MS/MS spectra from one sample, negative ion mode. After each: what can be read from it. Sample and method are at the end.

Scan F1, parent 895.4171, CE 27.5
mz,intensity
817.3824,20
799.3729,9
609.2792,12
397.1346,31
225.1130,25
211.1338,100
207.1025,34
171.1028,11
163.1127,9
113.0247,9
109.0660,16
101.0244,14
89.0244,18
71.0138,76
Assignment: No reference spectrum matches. Formula: undetermined. Fragments with one fitting formula: 113.0247 C5H5O3-, 109.0660 C7H9O-, 101.0244 C4H5O3-, 89.0244 C3H5O3-, 71.0138 C3H3O2-. Often a marker: 89.0244 (lactate); isomers are possible.

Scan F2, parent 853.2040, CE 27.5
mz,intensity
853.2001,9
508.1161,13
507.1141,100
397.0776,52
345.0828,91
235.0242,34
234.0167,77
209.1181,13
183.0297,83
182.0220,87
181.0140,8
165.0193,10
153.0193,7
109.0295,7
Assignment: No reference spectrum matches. Formula: undetermined. Fragments with one fitting formula: 109.0295 C6H5O2-.

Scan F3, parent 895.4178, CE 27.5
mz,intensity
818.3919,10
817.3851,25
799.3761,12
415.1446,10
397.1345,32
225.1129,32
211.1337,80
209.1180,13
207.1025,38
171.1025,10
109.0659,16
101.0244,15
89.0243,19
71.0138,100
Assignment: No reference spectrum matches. Formula: undetermined. Fragments with one fitting formula: 109.0659 C7H9O-, 101.0244 C4H5O3-, 89.0243 C3H5O3-, 71.0138 C3H3O2-. Often a marker: 89.0243 (lactate); isomers are possible.

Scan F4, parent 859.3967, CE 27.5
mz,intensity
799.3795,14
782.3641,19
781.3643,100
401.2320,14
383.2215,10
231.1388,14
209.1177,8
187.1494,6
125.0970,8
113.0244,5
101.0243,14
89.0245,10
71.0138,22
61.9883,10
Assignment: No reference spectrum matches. Formula: undetermined. Fragments with one fitting formula: 113.0244 C5H5O3-, 101.0243 C4H5O3-, 89.0245 C3H5O3-, 71.0138 C3H3O2-.

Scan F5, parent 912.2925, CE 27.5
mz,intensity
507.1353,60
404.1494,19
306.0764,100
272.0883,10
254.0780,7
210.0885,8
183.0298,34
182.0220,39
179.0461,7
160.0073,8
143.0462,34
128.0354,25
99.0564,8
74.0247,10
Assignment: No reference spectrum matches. Formula: undetermined. Fragments with one fitting formula: 143.0462 C5H7N2O3-, 128.0354 C5H6NO3-, 99.0564 C4H7N2O-, 74.0247 C2H4NO2-.

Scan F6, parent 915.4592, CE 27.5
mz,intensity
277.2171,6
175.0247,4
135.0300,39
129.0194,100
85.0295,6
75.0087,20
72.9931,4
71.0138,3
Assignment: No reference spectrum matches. Formula: undetermined. Fragments with one fitting formula: 85.0295 C4H5O2-, 75.0087 C2H3O3-.

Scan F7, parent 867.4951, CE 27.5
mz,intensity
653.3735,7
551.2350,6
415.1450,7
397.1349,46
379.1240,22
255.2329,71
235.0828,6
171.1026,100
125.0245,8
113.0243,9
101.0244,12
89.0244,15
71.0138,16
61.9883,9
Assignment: Ion formula probably C42H75O18-. Confidence 0.81.
Peaks:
71.0138: C3H3O2-
89.0244: C3H5O3-
101.0244: C4H5O3-
113.0243: C5H5O3-
125.0245: C6H5O3-
171.1026: C9H15O3-
235.0828: C9H15O7-
255.2329: C16H31O2-
379.1240: C15H23O11-
397.1349: C15H25O12-
415.1450: C15H27O13-
551.2350: C24H39O14-

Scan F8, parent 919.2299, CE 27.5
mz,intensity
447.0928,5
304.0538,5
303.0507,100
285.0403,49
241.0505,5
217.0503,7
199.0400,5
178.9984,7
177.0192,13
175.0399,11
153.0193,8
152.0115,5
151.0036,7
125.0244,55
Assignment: Ion formula probably C45H43O21-. Confidence 0.57.
Peaks:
125.0244: C6H5O3-
153.0193: C7H5O4-
175.0399: C10H7O3-
177.0192: C9H5O4-
199.0400: C12H7O3-
217.0503: C12H9O4-
241.0505: C14H9O4-
285.0403: C15H9O6-
303.0507: C15H11O7-
447.0928: C21H19O11-

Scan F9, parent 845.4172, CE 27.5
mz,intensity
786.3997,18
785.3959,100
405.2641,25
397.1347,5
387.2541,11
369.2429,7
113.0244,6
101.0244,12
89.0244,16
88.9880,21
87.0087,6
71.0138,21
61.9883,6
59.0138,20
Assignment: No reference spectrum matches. Formula: undetermined. Precursor loses C2H4O2 to 785.3959. Fragments with one fitting formula: 113.0244 C5H5O3-, 101.0244 C4H5O3-, 89.0244 C3H5O3-, 87.0087 C3H3O3-, 71.0138 C3H3O2-, 59.0138 C2H3O2-. Often a marker: 89.0244 (lactate); isomers are possible.

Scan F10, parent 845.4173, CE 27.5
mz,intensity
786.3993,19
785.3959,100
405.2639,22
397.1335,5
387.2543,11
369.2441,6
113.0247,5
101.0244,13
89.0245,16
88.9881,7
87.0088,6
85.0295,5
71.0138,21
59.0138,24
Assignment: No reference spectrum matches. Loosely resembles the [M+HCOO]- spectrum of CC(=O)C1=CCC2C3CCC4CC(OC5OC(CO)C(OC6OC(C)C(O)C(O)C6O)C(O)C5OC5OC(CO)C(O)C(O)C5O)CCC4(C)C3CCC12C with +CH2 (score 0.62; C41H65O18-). Formula: undetermined. Precursor loses C2H4O2 to 785.3959. Fragments with one fitting formula: 113.0247 C5H5O3-, 101.0244 C4H5O3-, 89.0245 C3H5O3-, 87.0088 C3H3O3-, 71.0138 C3H3O2-, 59.0138 C2H3O2-. Often a marker: 89.0245 (lactate); isomers are possible.

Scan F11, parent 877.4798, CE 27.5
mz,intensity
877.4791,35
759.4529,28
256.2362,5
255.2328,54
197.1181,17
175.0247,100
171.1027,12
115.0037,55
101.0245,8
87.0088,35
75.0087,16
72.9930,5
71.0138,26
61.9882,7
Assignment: Ion formula probably C43H73O18-. Confidence 0.71.
Peaks:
71.0138: C3H3O2-
72.9930: C2HO3-
75.0087: C2H3O3-
87.0088: C3H3O3-
101.0245: C4H5O3-
115.0037: C4H3O4-
171.1027: C9H15O3-
175.0247: C6H7O6-
197.1181: C11H17O3-
255.2328: C16H31O2-
759.4529: C39H67O14- loss of C4H6O4
877.4791: C43H73O18- (precursor)

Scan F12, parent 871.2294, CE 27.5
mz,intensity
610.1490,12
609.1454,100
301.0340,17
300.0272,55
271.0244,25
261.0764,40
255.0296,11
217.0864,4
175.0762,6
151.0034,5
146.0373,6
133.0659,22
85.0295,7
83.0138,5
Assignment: Ion formula probably C41H43O21-. Confidence 0.83.
Peaks:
83.0138: C4H3O2-
85.0295: C4H5O2-
133.0659: C9H9O-
175.0762: C11H11O2-
261.0764: C14H13O5-
300.0272: C15H8O7-•
609.1454: C27H29O16-

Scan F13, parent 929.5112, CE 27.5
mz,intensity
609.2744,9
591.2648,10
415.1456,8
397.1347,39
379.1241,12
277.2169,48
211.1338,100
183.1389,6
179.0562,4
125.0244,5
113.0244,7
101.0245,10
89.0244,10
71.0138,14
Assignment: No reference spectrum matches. Formula: undetermined. Fragments with one fitting formula: 125.0244 C6H5O3-, 113.0244 C5H5O3-, 101.0245 C4H5O3-, 89.0244 C3H5O3-, 71.0138 C3H3O2-.

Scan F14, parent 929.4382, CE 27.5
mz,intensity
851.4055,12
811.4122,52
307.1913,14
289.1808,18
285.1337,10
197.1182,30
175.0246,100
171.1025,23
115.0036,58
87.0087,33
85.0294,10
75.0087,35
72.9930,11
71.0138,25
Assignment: Ion formula probably C45H69O20-. Confidence 0.63.
Peaks:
71.0138: C3H3O2-
72.9930: C2HO3-
75.0087: C2H3O3-
85.0294: C4H5O2-
87.0087: C3H3O3-
115.0036: C4H3O4-
171.1025: C9H15O3-
175.0246: C6H7O6-
197.1182: C11H17O3-
289.1808: C18H25O3-
307.1913: C18H27O4-
811.4122: C41H63O16- loss of C4H6O4
851.4055: C43H63O17- loss of C2H6O3

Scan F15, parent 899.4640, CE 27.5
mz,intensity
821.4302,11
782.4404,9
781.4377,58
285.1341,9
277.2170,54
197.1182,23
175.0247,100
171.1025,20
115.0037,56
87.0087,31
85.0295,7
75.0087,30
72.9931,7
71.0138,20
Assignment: Ion formula probably C45H71O18-. Confidence 0.59.
Peaks:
71.0138: C3H3O2-
72.9931: C2HO3-
75.0087: C2H3O3-
85.0295: C4H5O2-
87.0087: C3H3O3-
115.0037: C4H3O4-
171.1025: C9H15O3-
175.0247: C6H7O6-
197.1182: C11H17O3-
277.2170: C18H29O2-
285.1341: C14H21O6-
781.4377: C41H65O14- loss of C4H6O4

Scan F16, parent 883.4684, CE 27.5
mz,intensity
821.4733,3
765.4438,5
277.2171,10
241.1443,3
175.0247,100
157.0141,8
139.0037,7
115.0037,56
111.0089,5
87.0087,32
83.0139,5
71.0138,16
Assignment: Ion formula probably C45H71O17-. Confidence 0.65.
Peaks:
71.0138: C3H3O2-
83.0139: C4H3O2-
87.0087: C3H3O3-
111.0089: C5H3O3-
115.0037: C4H3O4-
157.0141: C6H5O5-
175.0247: C6H7O6-
277.2171: C18H29O2-
765.4438: C41H65O13- loss of C4H6O4

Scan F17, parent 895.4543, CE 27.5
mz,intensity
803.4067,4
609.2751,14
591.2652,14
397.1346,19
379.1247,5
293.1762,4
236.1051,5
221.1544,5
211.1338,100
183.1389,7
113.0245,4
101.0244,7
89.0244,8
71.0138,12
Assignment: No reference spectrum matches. Formula: undetermined. Fragments with one fitting formula: 101.0244 C4H5O3-, 89.0244 C3H5O3-, 71.0138 C3H3O2-.

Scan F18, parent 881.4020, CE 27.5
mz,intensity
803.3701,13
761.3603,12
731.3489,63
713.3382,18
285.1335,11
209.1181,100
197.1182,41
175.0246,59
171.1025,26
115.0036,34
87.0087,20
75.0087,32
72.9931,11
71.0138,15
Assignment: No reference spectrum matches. Formula: undetermined. Fragments with one fitting formula: 115.0036 C4H3O4-, 87.0087 C3H3O3-, 75.0087 C2H3O3-, 72.9931 C2HO3-, 71.0138 C3H3O2-.

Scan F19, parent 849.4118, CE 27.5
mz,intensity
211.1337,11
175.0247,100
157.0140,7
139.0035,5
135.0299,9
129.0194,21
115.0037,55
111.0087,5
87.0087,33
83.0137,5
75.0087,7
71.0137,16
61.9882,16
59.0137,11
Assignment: Ion formula probably C40H65O19-. Confidence 0.60.
Peaks:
59.0137: C2H3O2-
71.0137: C3H3O2-
75.0087: C2H3O3-
83.0137: C4H3O2-
87.0087: C3H3O3-
111.0087: C5H3O3-
115.0037: C4H3O4-
129.0194: C5H5O4-
135.0299: C4H7O5-
157.0140: C6H5O5-
175.0247: C6H7O6-
211.1337: C12H19O3-

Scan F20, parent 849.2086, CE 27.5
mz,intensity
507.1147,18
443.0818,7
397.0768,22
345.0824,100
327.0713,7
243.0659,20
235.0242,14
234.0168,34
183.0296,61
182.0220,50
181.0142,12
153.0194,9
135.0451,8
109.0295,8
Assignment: Likely formula C38H42O22 ([M-H]-, ion C38H41O22-). Confidence 0.84.
Peaks:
109.0295: C6H5O2-
135.0451: C8H7O2-
153.0194: C7H5O4-
181.0142: C8H5O5-
182.0220: C8H6O5-•
183.0296: C8H7O5-
234.0168: C11H6O6-•
243.0659: C14H11O4-
345.0824: C14H17O10-
397.0768: C17H17O11-
507.1147: C23H23O13-

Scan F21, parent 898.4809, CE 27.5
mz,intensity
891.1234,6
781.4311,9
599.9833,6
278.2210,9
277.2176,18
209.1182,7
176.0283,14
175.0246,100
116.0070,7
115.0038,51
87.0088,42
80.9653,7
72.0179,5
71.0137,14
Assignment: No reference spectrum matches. Formula: undetermined. Fragments with one fitting formula: 115.0038 C4H3O4-, 87.0088 C3H3O3-, 71.0137 C3H3O2-.

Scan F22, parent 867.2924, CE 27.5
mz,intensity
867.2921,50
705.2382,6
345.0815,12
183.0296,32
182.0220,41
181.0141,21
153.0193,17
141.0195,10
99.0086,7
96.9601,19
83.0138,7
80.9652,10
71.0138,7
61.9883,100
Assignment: Ion formula probably C40H51O21-.

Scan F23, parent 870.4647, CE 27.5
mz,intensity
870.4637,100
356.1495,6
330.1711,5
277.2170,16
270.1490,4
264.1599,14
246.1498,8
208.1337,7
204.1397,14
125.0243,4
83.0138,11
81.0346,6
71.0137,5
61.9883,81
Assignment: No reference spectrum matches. Formula: undetermined. Fragments with one fitting formula: 83.0138 C4H3O2-, 81.0346 C5H5O-, 71.0137 C3H3O2-.

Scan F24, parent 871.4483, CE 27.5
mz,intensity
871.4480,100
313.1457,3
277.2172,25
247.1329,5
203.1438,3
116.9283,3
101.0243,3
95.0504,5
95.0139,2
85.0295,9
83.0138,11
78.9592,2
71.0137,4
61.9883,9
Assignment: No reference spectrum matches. Formula: undetermined. Fragments with one fitting formula: 101.0243 C4H5O3-, 95.0504 C6H7O-, 95.0139 C5H3O2-, 85.0295 C4H5O2-, 83.0138 C4H3O2-, 71.0137 C3H3O2-.

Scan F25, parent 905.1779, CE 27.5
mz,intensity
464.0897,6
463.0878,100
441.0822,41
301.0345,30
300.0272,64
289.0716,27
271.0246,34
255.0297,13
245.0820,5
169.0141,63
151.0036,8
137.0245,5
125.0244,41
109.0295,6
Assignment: Ion formula probably C43H37O22-. Confidence 0.59.
Peaks:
109.0295: C6H5O2-
125.0244: C6H5O3-
137.0245: C7H5O3-
169.0141: C7H5O5-
245.0820: C14H13O4-
289.0716: C15H13O6-
300.0272: C15H8O7-•
441.0822: C22H17O10-
463.0878: C21H19O12-

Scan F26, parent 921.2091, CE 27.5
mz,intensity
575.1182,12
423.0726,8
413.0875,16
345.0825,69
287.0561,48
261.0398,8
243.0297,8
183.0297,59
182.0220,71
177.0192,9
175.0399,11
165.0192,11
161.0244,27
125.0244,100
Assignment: Ion formula probably C44H41O22-. Confidence 0.61.
Peaks:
125.0244: C6H5O3-
161.0244: C9H5O3-
165.0192: C8H5O4-
175.0399: C10H7O3-
177.0192: C9H5O4-
182.0220: C8H6O5-•
183.0297: C8H7O5-
243.0297: C13H7O5-
287.0561: C15H11O6-
345.0825: C14H17O10-
413.0875: C21H17O9-
423.0726: C22H15O9-
575.1182: C30H23O12-

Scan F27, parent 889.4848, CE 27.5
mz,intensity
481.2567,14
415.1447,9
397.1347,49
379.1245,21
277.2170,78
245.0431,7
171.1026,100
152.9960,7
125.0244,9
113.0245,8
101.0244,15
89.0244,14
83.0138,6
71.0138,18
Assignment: Ion formula probably C44H73O18-. Confidence 0.64.
Peaks:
71.0138: C3H3O2-
83.0138: C4H3O2-
89.0244: C3H5O3-
101.0244: C4H5O3-
113.0245: C5H5O3-
125.0244: C6H5O3-
171.1026: C9H15O3-
277.2170: C18H29O2-
379.1245: C15H23O11-
397.1347: C15H25O12-
415.1447: C15H27O13-
481.2567: C36H33O-

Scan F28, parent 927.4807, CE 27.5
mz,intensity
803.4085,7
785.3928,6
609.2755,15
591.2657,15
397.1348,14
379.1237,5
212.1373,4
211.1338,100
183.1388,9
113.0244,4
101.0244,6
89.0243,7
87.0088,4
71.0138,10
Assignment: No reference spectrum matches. Formula: undetermined. Fragments with one fitting formula: 101.0244 C4H5O3-, 89.0243 C3H5O3-, 71.0138 C3H3O2-.

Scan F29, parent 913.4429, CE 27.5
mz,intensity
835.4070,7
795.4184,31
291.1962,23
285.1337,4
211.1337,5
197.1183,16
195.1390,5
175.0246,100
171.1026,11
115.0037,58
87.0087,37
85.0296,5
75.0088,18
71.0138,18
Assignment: Ion formula probably C45H69O19-. Confidence 0.63.
Peaks:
71.0138: C3H3O2-
75.0088: C2H3O3-
85.0296: C4H5O2-
87.0087: C3H3O3-
115.0037: C4H3O4-
171.1026: C9H15O3-
175.0246: C6H7O6-
195.1390: C12H19O2-
197.1183: C11H17O3-
211.1337: C12H19O3-
285.1337: C14H21O6-
291.1962: C18H27O3-
795.4184: C41H63O15- loss of C4H6O4

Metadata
Study organism: Pleuropterus multiflorus
Acquired on: Q Exactive
Title: Reference metabolome of Pleuropterus multiflorus, several tissues, redundant spectra removed
